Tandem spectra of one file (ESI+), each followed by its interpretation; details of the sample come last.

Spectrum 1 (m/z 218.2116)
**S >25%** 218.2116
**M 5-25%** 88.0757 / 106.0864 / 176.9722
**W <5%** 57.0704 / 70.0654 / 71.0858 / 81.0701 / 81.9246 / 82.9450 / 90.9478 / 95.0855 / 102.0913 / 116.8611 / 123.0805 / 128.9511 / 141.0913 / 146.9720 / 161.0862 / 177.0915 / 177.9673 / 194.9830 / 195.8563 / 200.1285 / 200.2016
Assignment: Composition C12H28NO2+; not identified further. Elutes at 3.1 min.

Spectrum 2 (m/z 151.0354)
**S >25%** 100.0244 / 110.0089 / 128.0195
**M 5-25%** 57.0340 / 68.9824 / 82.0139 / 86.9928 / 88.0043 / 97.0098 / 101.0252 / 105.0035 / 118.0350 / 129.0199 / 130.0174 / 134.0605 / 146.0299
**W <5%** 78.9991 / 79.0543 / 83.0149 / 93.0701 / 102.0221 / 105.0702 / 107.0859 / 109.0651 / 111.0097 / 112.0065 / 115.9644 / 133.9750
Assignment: Probably not a sample metabolite as such: magnesium adduct ion, MgC5H7N2O2+. Elutes at 3.1 min.

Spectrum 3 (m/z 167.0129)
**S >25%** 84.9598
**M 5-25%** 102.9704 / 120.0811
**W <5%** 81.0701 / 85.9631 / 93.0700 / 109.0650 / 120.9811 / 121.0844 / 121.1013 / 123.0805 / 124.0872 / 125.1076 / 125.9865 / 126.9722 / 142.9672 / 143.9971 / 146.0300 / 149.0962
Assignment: Probably not a sample metabolite as such: calcium adduct ion, CaC5H7N2O2+. Elutes at 3.1 min.

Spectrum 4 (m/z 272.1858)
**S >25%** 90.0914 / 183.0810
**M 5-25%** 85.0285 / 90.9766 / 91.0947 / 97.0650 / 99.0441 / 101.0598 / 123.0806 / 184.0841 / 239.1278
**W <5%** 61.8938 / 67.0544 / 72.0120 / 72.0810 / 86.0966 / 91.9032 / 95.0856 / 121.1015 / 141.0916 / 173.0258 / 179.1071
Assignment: Best ion formula, uncertain: C14H26NO4+. Elutes at 3.1 min.
Assigned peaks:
72.0810 C4H10N+
85.0285 C4H5O2+
86.0966 C5H12N+
90.0914 C4H12NO+
95.0856 C7H11+
97.0650 C6H9O+
99.0441 C5H7O2+
101.0598 C5H9O2+
121.1015 C9H13+
123.0806 C8H11O+
179.1071 C11H15O2+ loss of C3H11NO2

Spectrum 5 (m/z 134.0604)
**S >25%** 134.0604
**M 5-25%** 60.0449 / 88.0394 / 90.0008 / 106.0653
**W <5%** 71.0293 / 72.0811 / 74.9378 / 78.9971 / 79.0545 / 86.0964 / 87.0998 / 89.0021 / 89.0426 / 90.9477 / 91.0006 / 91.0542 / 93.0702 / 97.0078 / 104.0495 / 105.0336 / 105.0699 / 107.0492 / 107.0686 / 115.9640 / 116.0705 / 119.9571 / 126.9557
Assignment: Ion C8H8NO+, likely [M+H]+ of C8H7NO; structure open. Elutes at 3.1 min.
Assigned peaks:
79.0545 C6H7+ loss of C2HNO
91.0542 C7H7+ loss of HNCO
104.0495 C7H6N+ loss of CH2O
105.0336 C7H5O+ loss of CH3N
106.0653 C7H8N+ loss of CO
107.0492 C7H7O+ loss of HCN
134.0604 C8H8NO+ precursor
Possible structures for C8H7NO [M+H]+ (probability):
2-Oxindole, O=C1Cc2ccccc2N1 0.17
3-hydroxyindole, Oc1c[nH]c2ccccc12 0.04
Isoindolin-1-one, OC1=NCc2ccccc21 0.04
5-hydroxyindole, Oc1ccc2[nH]ccc2c1 0.03
not listed 0.72

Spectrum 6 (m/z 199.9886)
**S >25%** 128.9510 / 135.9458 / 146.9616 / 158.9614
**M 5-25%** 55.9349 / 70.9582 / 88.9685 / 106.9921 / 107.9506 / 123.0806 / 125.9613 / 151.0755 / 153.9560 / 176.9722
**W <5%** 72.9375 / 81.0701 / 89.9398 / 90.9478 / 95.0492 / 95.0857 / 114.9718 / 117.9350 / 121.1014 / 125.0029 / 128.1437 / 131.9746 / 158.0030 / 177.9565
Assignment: Reads as inorganic or metal-containing ion. Elutes at 3.1 min.

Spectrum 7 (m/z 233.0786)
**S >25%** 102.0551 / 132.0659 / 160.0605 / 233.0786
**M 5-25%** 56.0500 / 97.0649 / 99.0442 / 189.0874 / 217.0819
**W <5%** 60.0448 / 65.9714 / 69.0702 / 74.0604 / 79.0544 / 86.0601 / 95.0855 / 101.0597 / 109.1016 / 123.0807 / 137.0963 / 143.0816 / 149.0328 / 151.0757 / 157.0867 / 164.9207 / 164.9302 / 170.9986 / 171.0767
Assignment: Composition C11H14NaO4+; not identified further. Another ion of the same compound would help confirm this. Much of the strong signal is not assigned to this ion. Elutes at 3.2 min.

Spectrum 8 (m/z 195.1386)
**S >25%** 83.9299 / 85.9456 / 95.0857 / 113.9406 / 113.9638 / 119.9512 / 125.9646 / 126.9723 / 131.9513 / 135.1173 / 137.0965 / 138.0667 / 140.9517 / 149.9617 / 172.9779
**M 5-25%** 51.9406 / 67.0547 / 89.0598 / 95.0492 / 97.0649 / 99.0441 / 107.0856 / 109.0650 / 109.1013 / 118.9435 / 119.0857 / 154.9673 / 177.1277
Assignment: Best ion formula, uncertain: C12H19O2+. Much of the strong signal is not assigned to this ion. Elutes at 3.2 min.

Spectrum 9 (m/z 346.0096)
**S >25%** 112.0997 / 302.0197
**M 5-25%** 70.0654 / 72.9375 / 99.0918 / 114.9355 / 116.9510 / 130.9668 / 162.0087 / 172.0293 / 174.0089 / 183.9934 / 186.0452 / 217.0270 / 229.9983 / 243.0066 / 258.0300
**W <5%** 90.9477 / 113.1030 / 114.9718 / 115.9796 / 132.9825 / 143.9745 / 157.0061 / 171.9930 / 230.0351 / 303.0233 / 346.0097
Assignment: Losses from the precursor: CO2 to 302.0197. Fragments with one fitting formula: 99.0918 C5H11N2+, 70.0654 C4H8N+. Elutes at 3.2 min.

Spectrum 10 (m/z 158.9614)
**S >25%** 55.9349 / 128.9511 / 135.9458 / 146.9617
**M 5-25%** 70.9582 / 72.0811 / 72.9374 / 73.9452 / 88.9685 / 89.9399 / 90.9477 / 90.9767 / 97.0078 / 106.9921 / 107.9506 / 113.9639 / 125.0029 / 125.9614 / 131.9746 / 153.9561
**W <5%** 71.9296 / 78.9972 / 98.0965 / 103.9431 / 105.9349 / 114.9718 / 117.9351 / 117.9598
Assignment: Reads as inorganic or metal-containing ion. Elutes at 3.2 min.

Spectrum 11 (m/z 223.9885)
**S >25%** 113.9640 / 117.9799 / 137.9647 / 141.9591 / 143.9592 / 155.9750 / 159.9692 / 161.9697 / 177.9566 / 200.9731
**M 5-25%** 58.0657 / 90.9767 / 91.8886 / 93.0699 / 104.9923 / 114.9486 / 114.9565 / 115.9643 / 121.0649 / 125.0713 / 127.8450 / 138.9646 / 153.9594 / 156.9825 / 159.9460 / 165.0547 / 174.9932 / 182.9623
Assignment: Reads as inorganic or metal-containing ion. Elutes at 3.2 min.

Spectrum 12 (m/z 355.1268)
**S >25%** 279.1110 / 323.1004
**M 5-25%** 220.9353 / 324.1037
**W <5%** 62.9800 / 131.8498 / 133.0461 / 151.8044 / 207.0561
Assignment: Ion C17H20N2NaO5+, likely [M+Na]+ of C17H20N2O5; structure open. Elutes at 3.2 min.
Assigned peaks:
279.1110 C15H16N2NaO2+ loss of C2H4O3
323.1004 C16H16N2NaO4+ loss of CH4O

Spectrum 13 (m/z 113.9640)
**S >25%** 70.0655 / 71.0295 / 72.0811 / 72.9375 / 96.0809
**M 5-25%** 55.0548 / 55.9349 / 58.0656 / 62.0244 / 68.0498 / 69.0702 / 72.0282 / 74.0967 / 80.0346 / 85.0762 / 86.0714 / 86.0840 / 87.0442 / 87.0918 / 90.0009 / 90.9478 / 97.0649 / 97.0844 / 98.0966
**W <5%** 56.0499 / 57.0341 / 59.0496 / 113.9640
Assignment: Probably not a sample metabolite as such: iron adduct ion, FeC2H4NO+. This scan alone may not settle the call. Elutes at 3.2 min.

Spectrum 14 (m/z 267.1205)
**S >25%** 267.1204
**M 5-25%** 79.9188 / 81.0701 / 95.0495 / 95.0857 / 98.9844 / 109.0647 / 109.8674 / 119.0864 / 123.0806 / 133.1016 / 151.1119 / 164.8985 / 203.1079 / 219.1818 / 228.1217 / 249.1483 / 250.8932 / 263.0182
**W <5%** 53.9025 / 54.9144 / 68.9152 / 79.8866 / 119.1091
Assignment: Ion C12H20NaO5+, likely [M+Na]+ of C12H20O5; structure open. This scan alone may not settle the call. Elutes at 3.2 min.
Assigned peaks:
81.0701 C6H9+
95.0495 C6H7O+
95.0857 C7H11+
109.0647 C7H9O+
119.0864 C9H11+
123.0806 C8H11O+
133.1016 C10H13+
151.1119 C10H15O+
267.1204 C12H20NaO5+ precursor

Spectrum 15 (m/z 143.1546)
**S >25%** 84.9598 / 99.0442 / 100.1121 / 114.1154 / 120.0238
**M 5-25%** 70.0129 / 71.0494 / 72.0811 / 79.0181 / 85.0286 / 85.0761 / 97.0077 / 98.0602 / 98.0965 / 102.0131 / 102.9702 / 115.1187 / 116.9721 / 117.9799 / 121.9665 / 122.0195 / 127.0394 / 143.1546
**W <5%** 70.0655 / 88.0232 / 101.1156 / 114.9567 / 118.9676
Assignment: Ion C8H19N2+, likely [M+H]+ of C8H18N2; structure open. Elutes at 3.2 min.
Assigned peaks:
70.0655 C4H8N+ loss of C4H11N
72.0811 C4H10N+ loss of C4H9N
85.0761 C4H9N2+ loss of C4H10
98.0965 C6H12N+ loss of C2H7N
100.1121 C6H14N+ loss of C2H5N
143.1546 C8H19N2+ precursor

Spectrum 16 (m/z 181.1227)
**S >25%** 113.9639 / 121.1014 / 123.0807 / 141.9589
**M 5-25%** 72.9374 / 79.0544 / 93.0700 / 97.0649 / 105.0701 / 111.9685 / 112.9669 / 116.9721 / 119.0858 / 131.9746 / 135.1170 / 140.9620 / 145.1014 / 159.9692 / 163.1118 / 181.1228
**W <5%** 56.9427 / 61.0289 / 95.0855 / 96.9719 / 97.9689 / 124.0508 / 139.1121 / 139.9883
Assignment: Ion C11H17O2+, likely [M+H]+ of C11H16O2; structure open. Much of the strong signal is not assigned to this ion. Elutes at 3.3 min.

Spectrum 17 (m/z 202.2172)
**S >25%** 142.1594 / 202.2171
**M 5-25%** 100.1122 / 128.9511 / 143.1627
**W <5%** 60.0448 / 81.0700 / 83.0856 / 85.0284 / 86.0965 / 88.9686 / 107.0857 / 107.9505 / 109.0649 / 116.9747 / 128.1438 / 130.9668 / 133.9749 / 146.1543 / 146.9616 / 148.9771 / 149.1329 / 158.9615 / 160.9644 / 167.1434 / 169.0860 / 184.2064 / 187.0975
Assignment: Ion C12H28NO+, likely [M+H]+ of C12H27NO; structure open. Elutes at 3.3 min.
Assigned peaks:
60.0448 C2H6NO+
100.1122 C6H14N+
142.1594 C9H20N+ loss of C3H8O
146.1543 C8H20NO+ loss of C4H8
202.2171 C12H28NO+ precursor
Possible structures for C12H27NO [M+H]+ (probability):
4-(dibutylamino)butan-2-ol, CCCCN(CCCC)CCC(C)O (in silico) 0.12
not listed 0.88

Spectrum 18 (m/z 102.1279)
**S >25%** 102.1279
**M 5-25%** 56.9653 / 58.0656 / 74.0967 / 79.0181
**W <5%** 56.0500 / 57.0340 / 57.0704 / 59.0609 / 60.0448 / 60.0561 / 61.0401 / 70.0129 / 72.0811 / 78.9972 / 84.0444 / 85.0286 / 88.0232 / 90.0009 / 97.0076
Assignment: Ion C6H16N+, likely [M+H]+ of C6H15N; structure open. Elutes at 3.3 min.

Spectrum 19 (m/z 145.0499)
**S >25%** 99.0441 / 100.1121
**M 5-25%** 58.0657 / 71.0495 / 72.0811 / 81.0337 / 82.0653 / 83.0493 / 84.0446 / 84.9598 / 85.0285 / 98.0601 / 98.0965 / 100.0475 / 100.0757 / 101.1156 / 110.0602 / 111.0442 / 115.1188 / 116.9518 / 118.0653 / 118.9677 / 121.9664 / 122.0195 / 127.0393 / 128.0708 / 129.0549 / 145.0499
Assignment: Composition C6H9O4+; not identified further. Much of the strong signal is not assigned to this ion. Elutes at 3.3 min.

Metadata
Source: Homo sapiens
Mass spectrometer: Q Exactive
Study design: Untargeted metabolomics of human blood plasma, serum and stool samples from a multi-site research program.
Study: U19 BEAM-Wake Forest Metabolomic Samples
